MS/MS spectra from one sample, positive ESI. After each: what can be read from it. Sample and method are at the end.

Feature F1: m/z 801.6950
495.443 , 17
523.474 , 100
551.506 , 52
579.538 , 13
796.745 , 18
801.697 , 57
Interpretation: Ion formula probably C49H94NaO6+. It comes off at 10.3 min.
Peak assignments: 495.443 C31H59O4+; 523.474 C33H63O4+; 551.506 C35H67O4+; 579.538 C37H71O4+; 801.697 C49H94NaO6+ (precursor)

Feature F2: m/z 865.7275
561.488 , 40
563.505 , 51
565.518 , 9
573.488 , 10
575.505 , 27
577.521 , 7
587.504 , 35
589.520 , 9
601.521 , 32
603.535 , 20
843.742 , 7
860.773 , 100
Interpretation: Composition C54H98NaO6+; not identified further. Class: Glycerolipids. This ion alone may not settle the call. Estimated probability 0.97. It comes off at 10.3 min.
Peak assignments: 563.505 C36H67O4+; 575.505 C37H67O4+; 577.521 C37H69O4+; 601.521 C39H69O4+

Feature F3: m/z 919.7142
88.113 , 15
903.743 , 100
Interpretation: Ion formula probably C57H100KO6+. This ion alone may not settle the call. Much of the strong signal is not assigned to this ion. It comes off at 10.3 min.

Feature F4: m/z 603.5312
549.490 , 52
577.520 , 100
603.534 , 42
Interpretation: Formula candidates: C39H71O4+ (95% of fragment height). It comes off at 10.3 min.

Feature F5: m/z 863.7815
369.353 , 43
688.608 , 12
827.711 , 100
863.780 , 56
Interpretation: Composition C53H103N2O6+; not identified further. This ion alone may not settle the call. It comes off at 10.3 min.

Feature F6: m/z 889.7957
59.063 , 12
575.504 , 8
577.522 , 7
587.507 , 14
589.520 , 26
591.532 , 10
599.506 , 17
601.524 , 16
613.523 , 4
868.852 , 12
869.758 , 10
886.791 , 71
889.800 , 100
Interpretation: Composition C55H105N2O6+; not identified further. This ion alone may not settle the call. It comes off at 10.3 min.

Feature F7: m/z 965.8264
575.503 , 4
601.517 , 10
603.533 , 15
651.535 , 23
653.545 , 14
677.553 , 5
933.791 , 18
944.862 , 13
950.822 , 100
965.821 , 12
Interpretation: Ion formula probably C61H109N2O6+. This ion alone may not settle the call. It comes off at 10.4 min.

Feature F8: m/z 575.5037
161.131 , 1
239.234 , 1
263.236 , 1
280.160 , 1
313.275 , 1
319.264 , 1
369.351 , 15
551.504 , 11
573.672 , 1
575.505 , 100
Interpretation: Formula candidates: C37H67O4+ (84% of fragment height). The first would be C37H66O4 as [M+H]+. If C37H67O4+: fragments: 369.351 C27H45+, 319.264 C21H35O2+, 313.275 C19H37O3+, 263.236 C18H31O+, 161.131 C12H17+. It comes off at 10.4 min.

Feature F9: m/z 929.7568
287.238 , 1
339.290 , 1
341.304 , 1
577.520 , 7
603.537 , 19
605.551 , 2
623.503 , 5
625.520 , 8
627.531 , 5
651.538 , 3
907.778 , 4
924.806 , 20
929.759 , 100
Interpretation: Composition C59H102NaO6+; not identified further. Class: Glycerolipids. This ion alone may not settle the call. Estimated probability 0.98. It comes off at 10.4 min.
Peak assignments: 287.238 C20H31O+; 339.290 C21H39O3+; 341.304 C21H41O3+; 603.537 C39H71O4+; 651.538 C43H71O4+; 929.759 C59H102NaO6+ (precursor)

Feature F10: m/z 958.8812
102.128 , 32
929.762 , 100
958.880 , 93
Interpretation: Ion formula probably C61H116NO6+. It comes off at 10.4 min.

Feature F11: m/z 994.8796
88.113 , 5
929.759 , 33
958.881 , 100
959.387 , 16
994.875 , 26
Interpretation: Ion formula probably C64H116NO6+. It comes off at 10.4 min.

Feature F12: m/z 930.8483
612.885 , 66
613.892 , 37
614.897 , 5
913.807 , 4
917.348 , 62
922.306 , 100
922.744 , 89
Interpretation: Ion formula probably C59H112NO6+. Much of the strong signal is not assigned to this ion. It comes off at 10.4 min.

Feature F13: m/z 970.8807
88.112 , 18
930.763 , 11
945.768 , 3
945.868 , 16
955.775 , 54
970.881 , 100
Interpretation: Ion formula probably C62H116NO6+. It comes off at 10.4 min.

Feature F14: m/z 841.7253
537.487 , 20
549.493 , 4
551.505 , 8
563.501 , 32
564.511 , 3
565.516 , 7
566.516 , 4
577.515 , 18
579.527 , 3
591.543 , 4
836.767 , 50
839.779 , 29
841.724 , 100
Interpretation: Ion formula probably C54H97O6+. This scan alone may not settle the call. Estimated probability 0.75. It comes off at 10.5 min.
Peak assignments: 537.487 C34H65O4+; 551.505 C35H67O4+; 563.501 C36H67O4+; 565.516 C36H69O4+; 577.515 C37H69O4+; 841.724 C54H97O6+ (precursor)

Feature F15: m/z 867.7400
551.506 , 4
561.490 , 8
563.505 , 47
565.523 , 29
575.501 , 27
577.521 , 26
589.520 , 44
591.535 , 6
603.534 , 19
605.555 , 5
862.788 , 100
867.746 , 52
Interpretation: Composition C54H100NaO6+; not identified further. This ion alone may not settle the call. Estimated probability 0.98. It comes off at 10.5 min.
Peak assignments: 551.506 C35H67O4+; 561.490 C36H65O4+; 563.505 C36H67O4+; 577.521 C37H69O4+; 589.520 C38H69O4+; 867.746 C54H100NaO6+ (precursor)

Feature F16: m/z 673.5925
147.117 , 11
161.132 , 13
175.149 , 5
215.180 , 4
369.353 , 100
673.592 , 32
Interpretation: Ion formula probably C47H77O2+. This ion alone may not settle the call. Estimated probability 0.88. It comes off at 10.5 min.
Peak assignments: 147.117 C11H15+; 161.132 C12H17+; 175.149 C13H19+; 215.180 C16H23+; 369.353 C27H45+; 673.592 C47H77O2+ (precursor)

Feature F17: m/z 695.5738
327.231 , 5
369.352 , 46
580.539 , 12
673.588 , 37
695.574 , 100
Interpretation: Tentatively the lipid CE 20:4 (C47H76O2, [M+Na]+). This ion alone may not settle the call. Estimated probability 0.52. It comes off at 10.5 min.
Peak assignments: 369.352 C27H45+; 695.574 C47H76NaO2+ (precursor)

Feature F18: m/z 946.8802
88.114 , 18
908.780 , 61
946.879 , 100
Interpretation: Ion formula probably C60H116NO6+. It comes off at 10.6 min.

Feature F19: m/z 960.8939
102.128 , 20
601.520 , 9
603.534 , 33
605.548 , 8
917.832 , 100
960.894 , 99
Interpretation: Ion formula probably C61H118NO6+. It comes off at 10.6 min.

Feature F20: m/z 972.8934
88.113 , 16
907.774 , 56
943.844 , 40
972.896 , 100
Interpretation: Ion formula probably C62H118NO6+. This scan alone may not settle the call. It comes off at 10.6 min.

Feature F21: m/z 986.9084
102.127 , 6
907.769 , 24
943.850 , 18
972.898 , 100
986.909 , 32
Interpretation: Ion formula probably C63H120NO6+. This scan alone may not settle the call. Estimated probability 0.79. It comes off at 10.6 min.
Peak assignments: 943.850 C60H113NO6+•; 972.898 C62H118NO6+ (CH2 lost); 986.909 C63H120NO6+ (precursor)

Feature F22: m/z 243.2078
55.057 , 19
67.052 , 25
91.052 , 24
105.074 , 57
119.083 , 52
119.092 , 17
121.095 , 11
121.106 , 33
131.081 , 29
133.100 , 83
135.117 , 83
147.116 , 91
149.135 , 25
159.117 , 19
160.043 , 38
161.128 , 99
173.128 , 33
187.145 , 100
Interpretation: Mass differences fit C4H8 to 187.145. By mass alone: 135.117 C10H15+. Formula candidates: C13H27N2O2+ (50% of fragment height). It comes off at 10.7 min.

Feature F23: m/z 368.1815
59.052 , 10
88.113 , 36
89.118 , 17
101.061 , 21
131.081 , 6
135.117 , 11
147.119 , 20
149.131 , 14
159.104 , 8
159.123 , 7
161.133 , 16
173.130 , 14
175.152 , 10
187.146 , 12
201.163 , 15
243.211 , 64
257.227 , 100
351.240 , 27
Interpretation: By mass alone: 159.123 C6H15N4O+, 135.117 C10H15+, 131.081 C5H11N2O2+. It comes off at 10.7 min.

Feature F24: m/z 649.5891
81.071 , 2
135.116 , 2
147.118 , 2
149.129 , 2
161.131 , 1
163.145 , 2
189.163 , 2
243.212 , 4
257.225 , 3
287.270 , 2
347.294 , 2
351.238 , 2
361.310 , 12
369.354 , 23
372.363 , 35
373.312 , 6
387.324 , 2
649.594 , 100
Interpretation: Composition C45H77O2+; not identified further. This scan alone may not settle the call. Estimated probability 0.93. It comes off at 10.7 min.
Peak assignments: 81.071 C6H9+; 135.116 C10H15+; 189.163 C14H21+; 243.212 C18H27+; 257.225 C19H29+; 347.294 C23H39O2+; 361.310 C24H41O2+; 369.354 C27H45+; 373.312 C25H41O2+; 387.324 C26H43O2+; 649.594 C45H77O2+ (precursor)

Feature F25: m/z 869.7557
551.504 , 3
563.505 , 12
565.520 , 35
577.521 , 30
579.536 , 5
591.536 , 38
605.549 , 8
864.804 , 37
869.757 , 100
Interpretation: Ion formula probably C54H102NaO6+. It comes off at 10.7 min.
Peak assignments: 563.505 C36H67O4+; 577.521 C37H69O4+; 579.536 C37H71O4+; 869.757 C54H102NaO6+ (precursor)

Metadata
Method: QTOF positive mode
Run type: pooled QC
Data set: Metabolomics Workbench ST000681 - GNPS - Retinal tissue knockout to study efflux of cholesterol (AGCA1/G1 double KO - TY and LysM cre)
Keywords: Metabolomics Workbench, ST000681, MS analysis
Accession: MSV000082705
